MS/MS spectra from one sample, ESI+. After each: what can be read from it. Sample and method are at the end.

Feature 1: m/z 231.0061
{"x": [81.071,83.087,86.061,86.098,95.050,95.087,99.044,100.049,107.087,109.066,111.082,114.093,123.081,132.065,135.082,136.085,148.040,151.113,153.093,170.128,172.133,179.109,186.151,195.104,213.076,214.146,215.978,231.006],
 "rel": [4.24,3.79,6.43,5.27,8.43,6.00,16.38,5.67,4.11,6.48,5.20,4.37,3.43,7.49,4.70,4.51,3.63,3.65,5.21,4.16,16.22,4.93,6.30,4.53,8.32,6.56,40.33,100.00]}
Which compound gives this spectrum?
Small ions: 99.044 C5H7O2+. Formula: undetermined. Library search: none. Observed at 114 s.

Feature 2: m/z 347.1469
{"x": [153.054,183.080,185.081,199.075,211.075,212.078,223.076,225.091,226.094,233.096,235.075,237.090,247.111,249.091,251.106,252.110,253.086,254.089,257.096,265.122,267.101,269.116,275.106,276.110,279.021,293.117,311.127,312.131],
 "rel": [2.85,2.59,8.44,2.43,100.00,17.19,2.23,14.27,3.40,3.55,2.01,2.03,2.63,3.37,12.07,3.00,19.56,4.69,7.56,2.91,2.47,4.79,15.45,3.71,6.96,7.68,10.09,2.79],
 "ion": ["","","C9H13O4+","","C14H11O2+","","","C15H13O2+","","","","","","","C17H15O2+","","C16H13O3+","","C19H13O+","","","C17H17O3+","C19H15O2+","","","C19H17O3+","C19H19O4+",""]}
What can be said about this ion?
Tentatively Oc1ccc2cc1-c1cc(ccc1O)CC(O)C(O)CC(O)C(O)C2 or a related isomer (C19H22O6, [M+H]+). (p = 0.51). Observed at 117 s.
Chance of each structure for C19H22O6 [M+H]+: 0.35 Oc1ccc2cc1-c1cc(ccc1O)CC(O)C(O)CC(O)C(O)C2 | 0.11 Oc1ccc2cc1-c1cc(ccc1O)CC(O)C(O)C(O)CC(O)C2 | 0.54 not listed

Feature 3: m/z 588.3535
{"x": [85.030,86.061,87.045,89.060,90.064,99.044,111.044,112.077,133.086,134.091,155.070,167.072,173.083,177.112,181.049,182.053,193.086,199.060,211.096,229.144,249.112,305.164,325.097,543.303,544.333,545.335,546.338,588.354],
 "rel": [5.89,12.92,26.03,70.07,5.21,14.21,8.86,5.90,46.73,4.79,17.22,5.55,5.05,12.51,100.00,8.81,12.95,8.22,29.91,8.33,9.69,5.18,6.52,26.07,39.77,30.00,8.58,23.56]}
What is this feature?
Candidate ion formulas, none certain: C33H50NO8+, score 0.52. Under C33H50NO8+: assigned ions: 249.112 C14H17O4+, 229.144 C12H21O4+, 211.096 C11H15O4+, 199.060 C9H11O5+, 193.086 C11H13O3+, 181.049 C9H9O4+, 155.070 C8H11O3+, 111.044 C6H7O2+, 99.044 C5H7O2+, 87.045 C4H7O2+, 86.061 C4H8NO+. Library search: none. Observed at 139 s.

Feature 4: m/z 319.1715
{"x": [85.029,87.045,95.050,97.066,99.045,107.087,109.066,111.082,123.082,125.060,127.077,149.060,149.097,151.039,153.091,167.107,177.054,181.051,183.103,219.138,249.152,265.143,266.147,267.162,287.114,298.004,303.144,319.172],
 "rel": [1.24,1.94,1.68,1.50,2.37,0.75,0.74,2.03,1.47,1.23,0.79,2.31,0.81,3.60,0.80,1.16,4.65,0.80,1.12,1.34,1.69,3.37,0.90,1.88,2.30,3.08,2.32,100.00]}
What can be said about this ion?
Small ions: 167.107 C10H15O2+, 125.060 C7H9O2+, 99.045 C5H7O2+. Formula: undetermined. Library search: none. Observed at 117 s.

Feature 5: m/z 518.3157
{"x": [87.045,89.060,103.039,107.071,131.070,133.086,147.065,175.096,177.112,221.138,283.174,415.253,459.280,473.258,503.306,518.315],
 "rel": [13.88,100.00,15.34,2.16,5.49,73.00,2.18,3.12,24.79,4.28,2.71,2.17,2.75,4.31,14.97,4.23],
 "ion": ["C4H7O2+","C4H9O2+","C4H7O3+","","C6H11O3+","","","","C8H17O4+","C10H21O5+","","","","C20H41O12+","","C22H48NO12+ precursor"]}
What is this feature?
C22H48NO12+; most likely C22H44O12 as [M+NH4]+. No structure assigned. (p = 0.85). Observed at 138 s.
Chance of each structure: 0.23 COC(=O)CCOCCOCCOCCOCCOCCOCCOCCOCCOCCO as [M+NH4]+ | 0.22 NOCCOCCOCCOCCOCCOCCOCCOCCOCCOCCOCCO as [M+H]+ | 0.55 not listed

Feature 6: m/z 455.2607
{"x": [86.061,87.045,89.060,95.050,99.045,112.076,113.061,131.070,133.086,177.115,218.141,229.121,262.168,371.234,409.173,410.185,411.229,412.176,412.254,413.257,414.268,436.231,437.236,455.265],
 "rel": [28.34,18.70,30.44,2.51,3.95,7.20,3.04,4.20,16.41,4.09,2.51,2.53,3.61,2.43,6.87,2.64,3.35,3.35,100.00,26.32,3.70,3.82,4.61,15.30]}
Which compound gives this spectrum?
Small ions: 112.076 C6H10NO+, 89.060 C4H9O2+, 87.045 C4H7O2+, 86.061 C4H8NO+. Possible markers: 89.060 (polyethylene glycol unit). Formula: undetermined. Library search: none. Observed at 122 s.

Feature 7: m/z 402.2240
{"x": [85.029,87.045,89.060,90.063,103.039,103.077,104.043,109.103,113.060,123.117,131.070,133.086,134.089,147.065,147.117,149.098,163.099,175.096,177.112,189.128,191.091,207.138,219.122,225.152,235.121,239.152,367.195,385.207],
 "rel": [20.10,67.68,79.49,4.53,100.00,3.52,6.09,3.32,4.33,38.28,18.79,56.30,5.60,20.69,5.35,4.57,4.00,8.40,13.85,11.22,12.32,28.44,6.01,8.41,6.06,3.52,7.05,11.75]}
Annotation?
Small ions: 147.117 C11H15+, 131.070 C6H11O3+, 123.117 C9H15+, 103.039 C4H7O3+, 89.060 C4H9O2+, 87.045 C4H7O2+, 85.029 C4H5O2+. Possible markers: 89.060 (polyethylene glycol unit). Candidate ion formulas, none certain: C18H32N3O7+, score 0.08. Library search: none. Observed at 119 s.

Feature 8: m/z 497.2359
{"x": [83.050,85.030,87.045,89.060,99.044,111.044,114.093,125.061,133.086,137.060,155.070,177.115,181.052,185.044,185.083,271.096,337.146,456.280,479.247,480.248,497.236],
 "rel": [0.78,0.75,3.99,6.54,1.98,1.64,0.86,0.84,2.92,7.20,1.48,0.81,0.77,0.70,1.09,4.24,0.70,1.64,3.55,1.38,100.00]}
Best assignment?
Small ions: 111.044 C6H7O2+, 99.044 C5H7O2+, 89.060 C4H9O2+, 87.045 C4H7O2+. Possible markers: 89.060 (polyethylene glycol unit). Formula: undetermined. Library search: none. Observed at 135 s.

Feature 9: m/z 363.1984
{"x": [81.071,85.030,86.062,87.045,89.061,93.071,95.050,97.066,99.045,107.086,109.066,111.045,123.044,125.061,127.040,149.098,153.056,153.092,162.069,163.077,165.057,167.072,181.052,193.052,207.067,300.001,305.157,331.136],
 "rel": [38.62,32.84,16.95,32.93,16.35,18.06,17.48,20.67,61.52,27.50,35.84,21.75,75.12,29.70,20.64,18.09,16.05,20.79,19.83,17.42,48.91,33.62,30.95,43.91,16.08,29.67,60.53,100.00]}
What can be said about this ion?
Small ions: 123.044 C7H7O2+, 111.045 C6H7O2+, 99.045 C5H7O2+. Formula: undetermined. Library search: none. Observed at 126 s.

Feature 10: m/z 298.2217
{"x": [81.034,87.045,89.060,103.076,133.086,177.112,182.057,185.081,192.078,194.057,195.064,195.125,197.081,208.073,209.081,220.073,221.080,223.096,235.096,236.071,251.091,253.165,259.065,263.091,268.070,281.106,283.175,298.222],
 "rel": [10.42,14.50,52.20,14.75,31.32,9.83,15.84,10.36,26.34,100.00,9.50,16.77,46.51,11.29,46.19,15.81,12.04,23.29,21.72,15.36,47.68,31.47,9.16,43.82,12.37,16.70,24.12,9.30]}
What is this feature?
Mass differences fit C2H7N to 253.165. Small ions: 89.060 C4H9O2+, 87.045 C4H7O2+, 81.034 C5H5O+. Possible markers: 89.060 (polyethylene glycol unit). Formula: undetermined. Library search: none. Observed at 107 s.

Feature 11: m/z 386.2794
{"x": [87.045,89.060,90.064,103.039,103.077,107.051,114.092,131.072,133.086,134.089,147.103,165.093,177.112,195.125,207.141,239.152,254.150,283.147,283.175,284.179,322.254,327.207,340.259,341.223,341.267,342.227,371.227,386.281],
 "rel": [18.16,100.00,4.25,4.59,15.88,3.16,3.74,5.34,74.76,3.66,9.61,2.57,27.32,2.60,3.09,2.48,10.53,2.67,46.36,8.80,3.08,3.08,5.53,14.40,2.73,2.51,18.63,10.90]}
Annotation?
Mass differences fit C2H7N to 341.223. Small ions: 89.060 C4H9O2+, 87.045 C4H7O2+. Possible markers: 89.060 (polyethylene glycol unit). Formula: undetermined. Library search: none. Observed at 131 s.

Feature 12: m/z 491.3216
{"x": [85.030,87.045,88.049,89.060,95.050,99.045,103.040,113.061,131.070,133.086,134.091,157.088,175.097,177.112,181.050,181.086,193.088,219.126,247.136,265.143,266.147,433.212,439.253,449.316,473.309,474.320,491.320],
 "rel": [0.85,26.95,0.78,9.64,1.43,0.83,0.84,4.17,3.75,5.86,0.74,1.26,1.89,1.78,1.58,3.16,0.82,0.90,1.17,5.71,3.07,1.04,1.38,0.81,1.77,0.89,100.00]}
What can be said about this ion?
Small ions: 131.070 C6H11O3+, 95.050 C6H7O+, 89.060 C4H9O2+, 87.045 C4H7O2+. Possible markers: 89.060 (polyethylene glycol unit). Formula: undetermined. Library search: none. Observed at 128 s.

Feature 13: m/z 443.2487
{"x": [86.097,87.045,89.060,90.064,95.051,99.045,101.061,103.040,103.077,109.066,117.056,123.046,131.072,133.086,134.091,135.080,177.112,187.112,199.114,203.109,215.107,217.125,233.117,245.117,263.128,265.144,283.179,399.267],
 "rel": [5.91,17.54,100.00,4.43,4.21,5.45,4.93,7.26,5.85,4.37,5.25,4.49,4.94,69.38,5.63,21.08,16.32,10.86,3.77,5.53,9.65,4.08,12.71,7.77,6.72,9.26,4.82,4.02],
 "ion": ["","C4H7O2+","C4H9O2+","","","","","","","","","","","","","C9H11O+","C8H17O4+","C13H15O+","","","C14H15O2+","","C14H17O3+","","","","",""]}
What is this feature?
C19H39O11+; most likely C19H38O11 as [M+H]+. No structure assigned. (p = 0.78). Observed at 147 s.
Chance of each structure for C19H38O11 [M+H]+: 0.18 O=C(O)CCOCCOCCOCCOCCOCCOCCOCCOCCO | 0.06 COC(=O)COCCOCCOCCOCCOCCOCCOCCOCCO | 0.76 not listed

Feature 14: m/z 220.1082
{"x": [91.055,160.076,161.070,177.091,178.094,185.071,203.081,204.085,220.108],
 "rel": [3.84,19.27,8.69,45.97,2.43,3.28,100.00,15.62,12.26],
 "ion": ["","C10H10NO+","","","","","C11H11N2O2+","","C11H14N3O2+ precursor"]}
What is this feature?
Tentatively [2-(5-hydroxy-1H-indol-3-yl)ethyl]urea, NC(=O)NCCc1c[nH]c2ccc(O)cc12 (C11H13N3O2, [M+H]+). (p = 0.53). Observed at 163 s.
Chance of each structure for C11H13N3O2 [M+H]+: 0.53 [2-(5-hydroxy-1H-indol-3-yl)ethyl]urea, NC(=O)NCCc1c[nH]c2ccc(O)cc12 | 0.05 [3-(2-aminoethyl)-1H-indol-5-yl] carbamate, NCCc1c[nH]c2ccc(OC(N)=O)cc12 | 0.42 not listed

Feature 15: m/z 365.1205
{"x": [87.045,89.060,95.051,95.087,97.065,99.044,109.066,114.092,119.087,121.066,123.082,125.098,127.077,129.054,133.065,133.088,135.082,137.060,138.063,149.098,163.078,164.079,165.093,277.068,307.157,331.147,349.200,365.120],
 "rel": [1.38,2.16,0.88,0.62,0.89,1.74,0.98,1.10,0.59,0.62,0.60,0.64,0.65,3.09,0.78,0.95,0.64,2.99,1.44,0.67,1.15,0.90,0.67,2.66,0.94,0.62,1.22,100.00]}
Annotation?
Small ions: 114.092 C6H12NO+, 99.044 C5H7O2+, 97.065 C6H9O+, 89.060 C4H9O2+, 87.045 C4H7O2+. Possible markers: 89.060 (polyethylene glycol unit). Formula: undetermined. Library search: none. Observed at 157 s.

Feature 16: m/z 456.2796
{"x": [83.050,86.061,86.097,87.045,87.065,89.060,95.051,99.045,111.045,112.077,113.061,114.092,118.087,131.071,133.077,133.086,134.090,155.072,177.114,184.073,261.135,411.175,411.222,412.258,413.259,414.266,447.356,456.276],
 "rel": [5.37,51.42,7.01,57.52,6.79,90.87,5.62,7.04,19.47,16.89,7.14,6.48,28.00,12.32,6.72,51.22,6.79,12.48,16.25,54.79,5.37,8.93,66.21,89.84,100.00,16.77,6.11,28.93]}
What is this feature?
Mass differences fit C2H7N to 411.222. Small ions: 118.087 C5H12NO2+, 99.045 C5H7O2+, 89.060 C4H9O2+, 87.045 C4H7O2+, 86.061 C4H8NO+. Possible markers: 89.060 (polyethylene glycol unit). Formula: undetermined. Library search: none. Observed at 119 s.

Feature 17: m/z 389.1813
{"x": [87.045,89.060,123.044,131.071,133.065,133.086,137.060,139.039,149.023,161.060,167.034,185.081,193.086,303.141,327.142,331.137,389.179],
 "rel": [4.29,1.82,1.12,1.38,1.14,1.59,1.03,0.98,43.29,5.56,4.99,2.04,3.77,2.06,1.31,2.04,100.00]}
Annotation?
Candidate ion formulas, none certain: C18H29O9+, score 0.51; C19H25N4O5+, score 0.28. If right, neutral C18H28O9, [M+H]+. Under C18H29O9+: fragment formulas: 193.086 C11H13O3+, 185.081 C9H13O4+, 167.034 C8H7O4+, 161.060 C10H9O2+, 149.023 C8H5O3+, 89.060 C4H9O2+, 87.045 C4H7O2+. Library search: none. Observed at 105 s.

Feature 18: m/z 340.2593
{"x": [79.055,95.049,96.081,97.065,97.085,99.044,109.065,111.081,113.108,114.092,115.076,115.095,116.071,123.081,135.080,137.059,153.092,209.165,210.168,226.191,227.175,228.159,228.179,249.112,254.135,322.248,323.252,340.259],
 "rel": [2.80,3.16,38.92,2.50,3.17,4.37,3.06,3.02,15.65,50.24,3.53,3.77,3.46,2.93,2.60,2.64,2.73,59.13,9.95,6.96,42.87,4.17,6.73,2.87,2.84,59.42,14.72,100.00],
 "ion": ["C6H7+","C6H7O+","C6H10N+","C6H9O+","","C5H7O2+","C7H9O+","C7H11O+","C6H13N2+","C6H12NO+","C6H11O2+","","C5H10NO2+","C8H11O+","C9H11O+","C8H9O2+","C9H13O2+","C12H21N2O+","","C12H24N3O+","C12H23N2O2+","C12H22NO3+","","","","C18H32N3O2+","","C18H34N3O3+ precursor"]}
What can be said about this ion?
Tentatively O=C1CCCCCNC(=O)CCCCCNC(=O)CCCCCN1 (C18H33N3O3, [M+H]+). (p = 0.51). Observed at 140 s.
Chance of each structure: 0.51 O=C1CCCCCNC(=O)CCCCCNC(=O)CCCCCN1 as [M+H]+ | 0.04 6-[6-(6-aminohexanoylamino)hexanoylamino]hexanoic acid, NCCCCCC(=O)NCCCCCC(=O)NCCCCCC(=O)O as [M+H-H2O]+ | 0.45 not listed

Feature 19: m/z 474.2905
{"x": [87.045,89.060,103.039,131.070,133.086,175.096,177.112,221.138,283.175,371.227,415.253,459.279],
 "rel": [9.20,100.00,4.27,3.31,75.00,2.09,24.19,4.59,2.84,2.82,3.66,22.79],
 "ion": ["C4H7O2+","C4H9O2+","C4H7O3+","","","","C8H17O4+","C10H21O5+","","","",""]}
Which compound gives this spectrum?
C20H44NO11+; most likely C20H40O11 as [M+NH4]+. No structure assigned. (p = 0.87). Observed at 133 s.
Chance of each structure for C20H40O11 [M+NH4]+: 0.07 O=C(O)CCCOCCOCCOCCOCCOCCOCCOCCOCCO (in silico) | 0.06 COC(=O)CCOCCOCCOCCOCCOCCOCCOCCOCCO | 0.87 not listed

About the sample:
Organism: Homo sapiens
MS platform: Q Exactive
Preparation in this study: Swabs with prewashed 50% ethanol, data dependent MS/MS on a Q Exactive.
Extract: 50% ethanol swab
Material: skin or object surface swab
Study: MS Group 4 Person 4.1 through 4.4
